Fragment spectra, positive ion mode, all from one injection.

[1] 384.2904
116.9934: 8%, 121.0983: 10%, 133.1000: 10% C10H13+, 142.0779: 10%, 148.0153: 9%, 159.0562: 8%, 172.0766: 7% C11H10NO+, 175.1099: 23% C12H15O+, 225.1074: 8%, 283.1708: 100% C19H23O2+, 284.1801: 18%, 339.2317: 84% C23H31O2+ (loss of C2H7N), 340.2376: 18%, 350.1982: 8%, 364.2180: 8%, 365.2093: 12%, 369.1574: 9%, 382.2422: 9%
Best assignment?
Best ion formula, uncertain: C25H38NO2+. tR 4.8 min.

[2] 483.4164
112.0859: 5%, 116.0698: 16% C5H10NO2+, 158.0803: 11% C7H12NO3+, 362.3342: 7%, 379.3492: 6%, 401.1672: 4%, 406.3282: 9% C25H44NO3+ (loss of C3H11NO), 424.3390: 9% C25H46NO4+ (loss of C3H9N), 483.4173: 100% C28H55N2O4+ (precursor)
What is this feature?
Best ion formula, uncertain: C28H55N2O4+. tR 6.6 min.

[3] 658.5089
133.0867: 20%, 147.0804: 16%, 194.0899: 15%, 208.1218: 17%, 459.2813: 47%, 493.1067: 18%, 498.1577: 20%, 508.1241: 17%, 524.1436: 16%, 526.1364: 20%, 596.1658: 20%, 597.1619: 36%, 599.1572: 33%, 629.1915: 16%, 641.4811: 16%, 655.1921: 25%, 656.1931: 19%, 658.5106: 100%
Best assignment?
Best ion formula, uncertain: C33H72NO11+. Another ion of the same compound would help confirm this. tR 8.5 min.

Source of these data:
Organism or sample type: Cyanobacteria
Mass spectrometer: maXis
Preparation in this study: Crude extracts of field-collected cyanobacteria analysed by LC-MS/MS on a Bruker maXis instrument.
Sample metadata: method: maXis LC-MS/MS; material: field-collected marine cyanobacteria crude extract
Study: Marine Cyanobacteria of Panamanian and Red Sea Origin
Tags: cyanobacteria
